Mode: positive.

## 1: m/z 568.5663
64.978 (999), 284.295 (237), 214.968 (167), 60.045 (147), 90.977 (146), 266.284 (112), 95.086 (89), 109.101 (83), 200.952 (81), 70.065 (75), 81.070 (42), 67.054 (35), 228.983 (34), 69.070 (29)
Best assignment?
Ion formula C36H74NO3+; adduct and structure open. Some main peaks are unassigned, so the spectrum may be mixed.

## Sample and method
Mass spectrometer: Q Exactive
Preparation in this study: Q Exactive LC-MS/MS of sphingolipid standards and a Bacteroides extract at stepped collision energies of 10 to 50.
Material: C18 dihydroceramide d18:0/18:0 standard
Method: MS/MS collision energy 40
Run type: standard
Study: Analysis of sphingolipids produced by commensal Bacteroides
Accession: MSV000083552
